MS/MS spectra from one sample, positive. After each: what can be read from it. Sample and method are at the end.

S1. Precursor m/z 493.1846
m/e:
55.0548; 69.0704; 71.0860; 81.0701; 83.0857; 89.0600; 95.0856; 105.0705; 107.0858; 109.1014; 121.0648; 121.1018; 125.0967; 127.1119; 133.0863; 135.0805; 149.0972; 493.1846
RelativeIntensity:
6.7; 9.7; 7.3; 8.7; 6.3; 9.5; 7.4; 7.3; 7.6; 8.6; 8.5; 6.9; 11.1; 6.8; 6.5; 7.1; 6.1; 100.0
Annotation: Tentative composition C26H30NaO8+. This scan alone may not settle the call. Confidence 0.73. RT = 5.6 min.
Peak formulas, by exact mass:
- 55.0548: C4H7+
- 69.0704: C5H9+
- 71.0860: C5H11+
- 81.0701: C6H9+
- 83.0857: C6H11+
- 89.0600: C4H9O2+
- 95.0856: C7H11+
- 105.0705: C8H9+
- 107.0858: C8H11+
- 109.1014: C8H13+
- 121.0648: C8H9O+
- 121.1018: C9H13+
- 125.0967: C8H13O+
- 127.1119: C8H15O+
- 133.0863: C6H13O3+
- 135.0805: C9H11O+
- 149.0972: C10H13O+
- 493.1846: precursor

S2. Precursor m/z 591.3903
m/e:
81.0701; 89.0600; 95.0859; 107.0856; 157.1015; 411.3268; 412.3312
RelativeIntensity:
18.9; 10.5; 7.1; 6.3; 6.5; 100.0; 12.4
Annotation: Tentative composition C34H55O8+. Confidence 0.59. RT = 5.7 min.
Peak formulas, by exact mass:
- 81.0701: C6H9+
- 95.0859: C7H11+
- 107.0856: C8H11+
- 157.1015: C12H13+
- 411.3268: C28H43O2+

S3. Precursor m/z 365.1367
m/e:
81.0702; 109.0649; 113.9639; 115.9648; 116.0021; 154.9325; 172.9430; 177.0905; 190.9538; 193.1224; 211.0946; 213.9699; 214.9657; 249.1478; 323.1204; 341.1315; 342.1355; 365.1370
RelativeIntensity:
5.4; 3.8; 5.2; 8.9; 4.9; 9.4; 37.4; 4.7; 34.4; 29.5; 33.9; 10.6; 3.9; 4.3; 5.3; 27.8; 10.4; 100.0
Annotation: Tentative composition C20H22NaO5+. Another ion of the same compound would help confirm this. RT = 5.7 min

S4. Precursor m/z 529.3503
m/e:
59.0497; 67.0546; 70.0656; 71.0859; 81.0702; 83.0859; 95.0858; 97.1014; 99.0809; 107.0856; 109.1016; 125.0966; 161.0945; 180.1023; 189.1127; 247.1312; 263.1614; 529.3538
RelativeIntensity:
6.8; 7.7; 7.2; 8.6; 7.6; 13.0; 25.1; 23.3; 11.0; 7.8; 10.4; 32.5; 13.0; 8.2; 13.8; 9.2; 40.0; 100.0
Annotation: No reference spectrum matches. No formula scored well. Low-mass fragments fit 125.0966 C8H13O+, 109.1016 C8H13+, 107.0856 C8H11+, 99.0809 C6H11O+, 97.1014 C7H13+, 95.0858 C7H11+, 83.0859 C6H11+, 81.0702 C6H9+, 71.0859 C5H11+, 70.0656 C4H8N+, 67.0546 C5H7+, 59.0497 C3H7O+. Possible markers: 70.0656 (proline immonium). RT = 5.7 min

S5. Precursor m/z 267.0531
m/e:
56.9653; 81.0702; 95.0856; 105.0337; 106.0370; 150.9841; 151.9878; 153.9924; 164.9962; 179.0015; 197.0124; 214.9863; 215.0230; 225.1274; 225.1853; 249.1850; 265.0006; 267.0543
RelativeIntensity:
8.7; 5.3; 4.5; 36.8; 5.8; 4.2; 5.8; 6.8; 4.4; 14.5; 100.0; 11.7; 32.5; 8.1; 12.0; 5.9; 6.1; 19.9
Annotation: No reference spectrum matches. Candidate ion formulas, none certain: C9H15O7S+ (49% of fragment height). Low-mass fragments fit 81.0702 C6H9+. RT = 5.8 min

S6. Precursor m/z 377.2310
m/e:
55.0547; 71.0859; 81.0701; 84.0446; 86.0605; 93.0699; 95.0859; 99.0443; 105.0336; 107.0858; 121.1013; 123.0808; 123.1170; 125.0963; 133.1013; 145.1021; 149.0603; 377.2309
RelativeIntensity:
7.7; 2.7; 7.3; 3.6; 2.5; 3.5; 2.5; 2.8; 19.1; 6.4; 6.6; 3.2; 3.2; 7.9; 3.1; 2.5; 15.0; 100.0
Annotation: Tentative composition C22H33O5+. This scan alone may not settle the call. Confidence 0.81. RT = 5.6 min.
Peak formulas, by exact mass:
- 55.0547: C4H7+
- 71.0859: C5H11+
- 81.0701: C6H9+
- 93.0699: C7H9+
- 95.0859: C7H11+
- 99.0443: C5H7O2+
- 105.0336: C7H5O+
- 107.0858: C8H11+
- 121.1013: C9H13+
- 123.0808: C8H11O+
- 123.1170: C9H15+
- 125.0963: C8H13O+
- 133.1013: C10H13+
- 145.1021: C11H13+
- 149.0603: C9H9O2+
- 377.2309: precursor

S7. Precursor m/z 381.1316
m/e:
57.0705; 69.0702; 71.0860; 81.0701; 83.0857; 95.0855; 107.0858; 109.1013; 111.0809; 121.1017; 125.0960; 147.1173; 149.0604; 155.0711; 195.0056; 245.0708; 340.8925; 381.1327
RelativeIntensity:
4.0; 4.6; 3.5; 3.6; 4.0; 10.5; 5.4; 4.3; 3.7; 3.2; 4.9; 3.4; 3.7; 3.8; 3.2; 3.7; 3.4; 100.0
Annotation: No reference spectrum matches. No formula scored well. Low-mass fragments fit 155.0711 C8H11O3+, 147.1173 C11H15+, 125.0960 C8H13O+, 121.1017 C9H13+, 111.0809 C7H11O+, 109.1013 C8H13+, 107.0858 C8H11+, 95.0855 C7H11+, 83.0857 C6H11+, 81.0701 C6H9+, 71.0860 C5H11+, 69.0702 C5H9+, 57.0705 C4H9+. RT = 5.6 min

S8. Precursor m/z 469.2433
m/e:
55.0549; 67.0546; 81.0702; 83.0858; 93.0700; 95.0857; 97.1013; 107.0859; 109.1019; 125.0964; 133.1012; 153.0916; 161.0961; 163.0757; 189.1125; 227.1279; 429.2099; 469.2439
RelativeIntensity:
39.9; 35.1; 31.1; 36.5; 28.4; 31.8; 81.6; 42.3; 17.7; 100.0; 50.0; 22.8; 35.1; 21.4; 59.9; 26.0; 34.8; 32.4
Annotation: Tentative composition C24H37O9+. Confidence 0.57. RT = 5.7 min.
Peak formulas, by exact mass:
- 55.0549: C4H7+
- 67.0546: C5H7+
- 81.0702: C6H9+
- 83.0858: C6H11+
- 93.0700: C7H9+
- 95.0857: C7H11+
- 97.1013: C7H13+
- 107.0859: C8H11+
- 109.1019: C8H13+
- 125.0964: C8H13O+
- 133.1012: C10H13+
- 153.0916: C9H13O2+
- 161.0961: C11H13O+
- 163.0757: C10H11O2+
- 189.1125: C9H17O4+
- 227.1279: C12H19O4+
- 469.2439: precursor

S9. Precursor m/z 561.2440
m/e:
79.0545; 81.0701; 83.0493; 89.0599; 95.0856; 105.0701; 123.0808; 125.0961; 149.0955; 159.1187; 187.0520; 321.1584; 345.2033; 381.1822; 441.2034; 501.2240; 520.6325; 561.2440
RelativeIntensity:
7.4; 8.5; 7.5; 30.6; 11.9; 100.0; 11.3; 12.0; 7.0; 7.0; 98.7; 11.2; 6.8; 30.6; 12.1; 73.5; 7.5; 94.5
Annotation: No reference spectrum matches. No formula scored well. Neutral losses: C2H4O2 to 501.2240, C6H12O6 to 381.1822. Low-mass fragments fit 125.0961 C8H13O+, 123.0808 C8H11O+, 105.0701 C8H9+, 95.0856 C7H11+, 89.0599 C4H9O2+, 83.0493 C5H7O+, 81.0701 C6H9+, 79.0545 C6H7+. Possible markers: 89.0599 (polyethylene glycol unit). RT = 5.6 min

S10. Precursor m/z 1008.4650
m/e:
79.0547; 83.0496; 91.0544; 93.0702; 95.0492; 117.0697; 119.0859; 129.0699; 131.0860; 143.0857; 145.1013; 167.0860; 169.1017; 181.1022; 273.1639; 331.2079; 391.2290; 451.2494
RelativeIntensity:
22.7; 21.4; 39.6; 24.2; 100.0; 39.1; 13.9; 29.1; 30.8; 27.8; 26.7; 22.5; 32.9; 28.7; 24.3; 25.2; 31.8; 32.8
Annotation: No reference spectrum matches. No formula scored well. Low-mass fragments fit 169.1017 C13H13+, 145.1013 C11H13+, 143.0857 C11H11+, 131.0860 C10H11+, 129.0699 C10H9+, 119.0859 C9H11+, 117.0697 C9H9+, 95.0492 C6H7O+, 93.0702 C7H9+, 91.0544 C7H7+, 83.0496 C5H7O+, 79.0547 C6H7+. Possible markers: 91.0544 (benzyl or tropylium). RT = 5.7 min

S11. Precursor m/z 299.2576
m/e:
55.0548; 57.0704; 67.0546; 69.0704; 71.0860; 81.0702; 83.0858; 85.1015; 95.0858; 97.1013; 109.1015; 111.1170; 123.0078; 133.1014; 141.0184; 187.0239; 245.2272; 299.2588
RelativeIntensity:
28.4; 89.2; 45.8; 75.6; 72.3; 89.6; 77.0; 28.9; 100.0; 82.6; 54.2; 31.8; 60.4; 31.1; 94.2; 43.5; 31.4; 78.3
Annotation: Ion C18H35O3+, likely [M+H]+ of C18H34O3; structure open. Likely class: Fatty Acyls. Confidence 0.81. RT = 5.9 min.
Peak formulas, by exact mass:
- 55.0548: C4H7+
- 57.0704: C4H9+
- 67.0546: C5H7+
- 69.0704: C5H9+
- 71.0860: C5H11+
- 81.0702: C6H9+
- 83.0858: C6H11+
- 85.1015: C6H13+
- 95.0858: C7H11+
- 97.1013: C7H13+
- 109.1015: C8H13+
- 111.1170: C8H15+
- 133.1014: C10H13+
- 245.2272: C18H29+ loss of 3 H2O
- 299.2588: precursor
Ranked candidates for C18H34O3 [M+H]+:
- 0.30 9-Oxooctadecanoic acid, CCCCCCCCCC(=O)CCCCCCCC(=O)O
- 0.05 10-Oxooctadecanoic acid, CCCCCCCCC(=O)CCCCCCCCC(=O)O
- 0.04 FA 18:1+1O, CCCCCCCCC1OC1CCCCCCCC(=O)O
- 0.61 none of these

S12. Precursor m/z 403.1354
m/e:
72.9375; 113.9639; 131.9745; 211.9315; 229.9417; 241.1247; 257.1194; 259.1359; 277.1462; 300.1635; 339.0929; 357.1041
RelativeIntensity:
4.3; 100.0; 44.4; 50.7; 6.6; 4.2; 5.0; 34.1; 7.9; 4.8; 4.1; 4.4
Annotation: Likely iron adduct ion: FeC16H31N2O4S+. Confidence 0.83. RT = 5.7 min

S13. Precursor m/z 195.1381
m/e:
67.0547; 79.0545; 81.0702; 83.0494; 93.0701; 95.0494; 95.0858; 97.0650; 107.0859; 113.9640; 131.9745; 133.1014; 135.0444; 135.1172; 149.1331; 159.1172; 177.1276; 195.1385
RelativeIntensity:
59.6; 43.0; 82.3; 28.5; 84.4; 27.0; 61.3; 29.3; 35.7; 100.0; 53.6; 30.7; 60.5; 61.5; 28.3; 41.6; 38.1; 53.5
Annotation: Ion C12H19O2+, likely [M+H]+ of C12H18O2; structure open. Confidence 0.92. RT = 5.6 min.
Peak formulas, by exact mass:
- 67.0547: C5H7+
- 79.0545: C6H7+
- 81.0702: C6H9+
- 83.0494: C5H7O+
- 93.0701: C7H9+
- 95.0494: C6H7O+
- 95.0858: C7H11+
- 97.0650: C6H9O+ loss of C6H10O
- 107.0859: C8H11+ loss of C4H8O2
- 133.1014: C10H13+ loss of C2H6O2
- 135.1172: C10H15+ loss of C2H4O2
- 149.1331: C11H17+ loss of CH2O2
- 159.1172: C12H15+ loss of 2 H2O
- 177.1276: C12H17O+ loss of H2O
- 195.1385: precursor

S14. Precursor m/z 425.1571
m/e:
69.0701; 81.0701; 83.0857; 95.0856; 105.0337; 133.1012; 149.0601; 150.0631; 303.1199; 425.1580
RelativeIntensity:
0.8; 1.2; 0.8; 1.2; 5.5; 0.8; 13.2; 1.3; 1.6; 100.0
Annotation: [M+Na]+ of C22H26O7; best candidate, uncertain: 2-[2-[2-(2-benzoyloxyethoxy)ethoxy]ethoxy]ethyl benzoate, O=C(OCCOCCOCCOCCOC(=O)c1ccccc1)c1ccccc1. Likely class: Benzene and substituted derivatives. Confidence 0.55. RT = 5.8 min.
Peak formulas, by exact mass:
- 69.0701: C5H9+
- 81.0701: C6H9+
- 83.0857: C6H11+
- 95.0856: C7H11+
- 105.0337: C7H5O+
- 133.1012: C10H13+
- 149.0601: C9H9O2+
- 303.1199: C15H20NaO5+
- 425.1580: precursor
Ranked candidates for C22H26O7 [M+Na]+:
- 0.55 2-[2-[2-(2-benzoyloxyethoxy)ethoxy]ethoxy]ethyl benzoate, O=C(OCCOCCOCCOCCOC(=O)c1ccccc1)c1ccccc1
- 0.45 none of these

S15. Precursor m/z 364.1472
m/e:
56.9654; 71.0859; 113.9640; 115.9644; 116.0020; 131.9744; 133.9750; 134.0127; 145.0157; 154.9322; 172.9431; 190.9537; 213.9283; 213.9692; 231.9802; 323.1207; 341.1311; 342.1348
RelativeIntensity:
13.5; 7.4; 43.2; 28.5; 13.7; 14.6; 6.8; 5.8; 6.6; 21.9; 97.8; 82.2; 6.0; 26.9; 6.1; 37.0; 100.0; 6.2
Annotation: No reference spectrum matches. No formula scored well. Low-mass fragments fit 71.0859 C5H11+. RT = 5.7 min

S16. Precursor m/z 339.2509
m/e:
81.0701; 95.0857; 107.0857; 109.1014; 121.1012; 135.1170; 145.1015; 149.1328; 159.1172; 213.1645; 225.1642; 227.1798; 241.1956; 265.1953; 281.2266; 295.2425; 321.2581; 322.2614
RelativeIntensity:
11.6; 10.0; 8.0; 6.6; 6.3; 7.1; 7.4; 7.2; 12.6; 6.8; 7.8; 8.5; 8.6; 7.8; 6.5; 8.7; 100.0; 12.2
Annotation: Tentative composition C18H36NaO4+. This spectrum alone may not be enough to confirm it. RT = 5.7 min

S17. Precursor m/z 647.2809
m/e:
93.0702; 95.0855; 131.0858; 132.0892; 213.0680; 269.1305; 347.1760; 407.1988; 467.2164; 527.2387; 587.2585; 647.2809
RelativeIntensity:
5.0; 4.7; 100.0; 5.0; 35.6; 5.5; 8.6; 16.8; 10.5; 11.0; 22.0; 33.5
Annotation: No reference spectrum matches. No formula scored well. Neutral losses: C6H12O6 to 467.2164. Low-mass fragments fit 131.0858 C10H11+. RT = 5.8 min

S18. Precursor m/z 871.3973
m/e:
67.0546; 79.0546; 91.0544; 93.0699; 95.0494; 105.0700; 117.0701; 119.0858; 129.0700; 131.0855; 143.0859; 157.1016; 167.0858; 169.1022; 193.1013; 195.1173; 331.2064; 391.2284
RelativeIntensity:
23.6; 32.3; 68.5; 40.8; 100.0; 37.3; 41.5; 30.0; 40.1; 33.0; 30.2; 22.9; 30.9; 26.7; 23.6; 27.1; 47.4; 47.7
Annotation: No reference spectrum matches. No formula scored well. Low-mass fragments fit 157.1016 C12H13+, 143.0859 C11H11+, 131.0855 C10H11+, 129.0700 C10H9+, 119.0858 C9H11+, 117.0701 C9H9+, 105.0700 C8H9+, 95.0494 C6H7O+, 93.0699 C7H9+, 91.0544 C7H7+, 79.0546 C6H7+, 67.0546 C5H7+. Possible markers: 91.0544 (benzyl or tropylium). RT = 5.7 min

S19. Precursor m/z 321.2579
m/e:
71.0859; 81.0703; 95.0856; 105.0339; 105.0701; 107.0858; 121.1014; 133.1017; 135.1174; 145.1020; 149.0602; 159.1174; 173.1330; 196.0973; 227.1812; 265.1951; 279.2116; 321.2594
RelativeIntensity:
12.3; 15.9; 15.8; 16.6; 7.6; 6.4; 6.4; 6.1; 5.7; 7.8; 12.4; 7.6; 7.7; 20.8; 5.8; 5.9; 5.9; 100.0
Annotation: Tentative composition C24H33+. This spectrum alone may not be enough to confirm it. Confidence 0.66. RT = 5.8 min.
Peak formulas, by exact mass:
- 71.0859: C5H11+
- 81.0703: C6H9+
- 95.0856: C7H11+
- 105.0701: C8H9+
- 107.0858: C8H11+
- 121.1014: C9H13+
- 133.1017: C10H13+
- 135.1174: C10H15+
- 145.1020: C11H13+
- 159.1174: C12H15+
- 173.1330: C13H17+
- 265.1951: C20H25+ loss of C4H8
- 279.2116: C21H27+ loss of C3H6
- 321.2594: precursor
Ranked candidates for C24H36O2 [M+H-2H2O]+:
- 0.23 CC12CCC(O)CC1=CC(O)C1C2CCC2(C)C(C3=CCCC3)CCC12
- 0.05 CC#CC(C)(O)C1CCC2C3CC=C4CC(O)CCC4(C)C3CCC21C
- 0.05 CC12CCC(C3=CCCC3)CC1=CC(O)C1C2CCC2(C)C(O)CCC12
- 0.67 none of these

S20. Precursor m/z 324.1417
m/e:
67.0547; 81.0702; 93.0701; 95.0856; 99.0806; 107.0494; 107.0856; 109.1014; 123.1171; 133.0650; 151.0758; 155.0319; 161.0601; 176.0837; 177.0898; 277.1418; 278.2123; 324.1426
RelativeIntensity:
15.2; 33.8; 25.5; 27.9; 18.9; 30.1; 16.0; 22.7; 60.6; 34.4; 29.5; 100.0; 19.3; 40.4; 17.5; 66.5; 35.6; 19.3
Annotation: Tentative composition C14H23NNaO6+. Confidence 0.56. RT = 5.6 min.
Peak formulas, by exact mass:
- 67.0547: C5H7+
- 81.0702: C6H9+
- 93.0701: C7H9+
- 95.0856: C7H11+
- 99.0806: C6H11O+
- 107.0494: C7H7O+
- 107.0856: C8H11+
- 109.1014: C8H13+
- 123.1171: C9H15+
- 133.0650: C9H9O+
- 151.0758: C9H11O2+
- 155.0319: C5H8NaO4+
- 161.0601: C10H9O2+
- 176.0837: C11H12O2+•
- 324.1426: precursor

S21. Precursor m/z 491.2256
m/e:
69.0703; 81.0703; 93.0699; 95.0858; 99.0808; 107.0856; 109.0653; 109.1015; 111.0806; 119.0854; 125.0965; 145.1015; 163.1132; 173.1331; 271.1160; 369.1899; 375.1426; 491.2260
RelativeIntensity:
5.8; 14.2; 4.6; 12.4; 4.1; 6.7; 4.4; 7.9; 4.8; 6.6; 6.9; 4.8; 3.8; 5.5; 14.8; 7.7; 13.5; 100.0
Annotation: Ion C24H36NaO9+, likely [M+Na]+ of C24H36O9; structure open. This scan alone may not settle the call. Confidence 0.78. RT = 5.7 min.
Peak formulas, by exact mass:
- 69.0703: C5H9+
- 81.0703: C6H9+
- 93.0699: C7H9+
- 95.0858: C7H11+
- 99.0808: C6H11O+
- 107.0856: C8H11+
- 109.0653: C7H9O+
- 109.1015: C8H13+
- 111.0806: C7H11O+
- 119.0854: C9H11+
- 125.0965: C8H13O+
- 145.1015: C11H13+
- 173.1331: C13H17+
- 271.1160: C11H20NaO6+
- 375.1426: C18H24NaO7+
- 491.2260: precursor

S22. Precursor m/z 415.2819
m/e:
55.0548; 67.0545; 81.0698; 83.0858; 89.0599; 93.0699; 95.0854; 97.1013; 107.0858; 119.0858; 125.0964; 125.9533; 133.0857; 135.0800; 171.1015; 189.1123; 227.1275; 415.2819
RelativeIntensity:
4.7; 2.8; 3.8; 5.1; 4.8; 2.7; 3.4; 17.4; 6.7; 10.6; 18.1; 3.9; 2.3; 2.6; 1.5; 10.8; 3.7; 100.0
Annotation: Ion formula C24H40NaO4+; adduct and structure open. This scan alone may not settle the call. Confidence 0.93. RT = 5.7 min.
Peak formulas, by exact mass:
- 55.0548: C4H7+
- 67.0545: C5H7+
- 81.0698: C6H9+
- 83.0858: C6H11+
- 93.0699: C7H9+
- 95.0854: C7H11+
- 97.1013: C7H13+
- 107.0858: C8H11+
- 119.0858: C9H11+
- 125.0964: C8H13O+
- 135.0800: C9H11O+
- 171.1015: C9H15O3+
- 189.1123: C9H17O4+
- 227.1275: C12H19O4+
- 415.2819: precursor
Ranked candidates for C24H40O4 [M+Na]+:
- 0.25 ChenoDeoxyCholic acid, CC(CCC(=O)O)C1CCC2C3C(O)CC4CC(O)CCC4(C)C3CCC12C
- 0.75 none of these

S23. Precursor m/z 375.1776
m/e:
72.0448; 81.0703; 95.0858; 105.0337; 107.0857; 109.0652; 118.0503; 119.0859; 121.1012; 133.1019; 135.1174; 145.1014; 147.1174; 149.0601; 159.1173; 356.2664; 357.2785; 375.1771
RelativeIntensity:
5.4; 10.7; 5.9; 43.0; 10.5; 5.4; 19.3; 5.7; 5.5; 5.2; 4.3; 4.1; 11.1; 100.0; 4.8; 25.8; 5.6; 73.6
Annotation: Tentative composition C19H28NaO6+. Another ion of the same compound would help confirm this. Confidence 0.73. RT = 5.8 min.
Peak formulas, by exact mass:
- 81.0703: C6H9+
- 95.0858: C7H11+
- 105.0337: C7H5O+
- 107.0857: C8H11+
- 109.0652: C7H9O+
- 119.0859: C9H11+
- 121.1012: C9H13+
- 133.1019: C10H13+
- 135.1174: C10H15+
- 145.1014: C11H13+
- 147.1174: C11H15+
- 149.0601: C9H9O2+
- 159.1173: C12H15+
- 375.1771: precursor

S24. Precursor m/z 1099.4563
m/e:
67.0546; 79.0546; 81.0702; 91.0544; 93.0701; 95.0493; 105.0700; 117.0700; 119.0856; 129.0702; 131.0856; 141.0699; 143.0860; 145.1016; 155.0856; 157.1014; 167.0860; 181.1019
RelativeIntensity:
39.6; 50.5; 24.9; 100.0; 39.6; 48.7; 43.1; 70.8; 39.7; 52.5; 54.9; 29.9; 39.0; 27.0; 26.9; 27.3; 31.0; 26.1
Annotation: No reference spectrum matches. No formula scored well. Low-mass fragments fit 157.1014 C12H13+, 155.0856 C12H11+, 145.1016 C11H13+, 143.0860 C11H11+, 141.0699 C11H9+, 131.0856 C10H11+, 129.0702 C10H9+, 119.0856 C9H11+, 117.0700 C9H9+, 105.0700 C8H9+, 95.0493 C6H7O+, 93.0701 C7H9+, 91.0544 C7H7+, 81.0702 C6H9+, 79.0546 C6H7+, 67.0546 C5H7+. Possible markers: 91.0544 (benzyl or tropylium). RT = 5.9 min

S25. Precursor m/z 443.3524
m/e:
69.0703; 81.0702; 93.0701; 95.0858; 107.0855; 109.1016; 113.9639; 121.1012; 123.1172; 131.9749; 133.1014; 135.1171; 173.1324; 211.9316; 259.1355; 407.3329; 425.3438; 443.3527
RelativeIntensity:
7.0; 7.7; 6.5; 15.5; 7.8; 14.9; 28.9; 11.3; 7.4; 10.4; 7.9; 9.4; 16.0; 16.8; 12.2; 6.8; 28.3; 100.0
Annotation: Tentative composition C29H47O3+. Confidence 0.60. RT = 5.7 min.
Peak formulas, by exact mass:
- 69.0703: C5H9+
- 81.0702: C6H9+
- 93.0701: C7H9+
- 95.0858: C7H11+
- 107.0855: C8H11+
- 109.1016: C8H13+
- 121.1012: C9H13+
- 123.1172: C9H15+
- 133.1014: C10H13+
- 135.1171: C10H15+
- 173.1324: C13H17+
- 407.3329: C29H43O+ loss of 2 H2O
- 425.3438: C29H45O2+ loss of H2O
- 443.3527: precursor
Ranked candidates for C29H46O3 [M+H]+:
- 0.26 CC1(O)CCC2(C)CCC3(C)C(=CC(=O)C4C5(C)CCC(O)C(C)(C)C5CCC43C)C2C1
- 0.74 none of these

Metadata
Sample origin: Homo sapiens
Acquired on: Q Exactive
Preparation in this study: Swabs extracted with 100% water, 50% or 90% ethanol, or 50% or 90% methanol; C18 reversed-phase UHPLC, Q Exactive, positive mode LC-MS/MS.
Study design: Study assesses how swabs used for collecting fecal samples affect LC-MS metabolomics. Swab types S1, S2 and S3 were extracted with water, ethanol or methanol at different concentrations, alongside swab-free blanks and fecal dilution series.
Sample metadata: swab type: S3; method: C18 RP-UHPLC Q Exactive positive; material: feces; extract: 50% methanol
Dataset: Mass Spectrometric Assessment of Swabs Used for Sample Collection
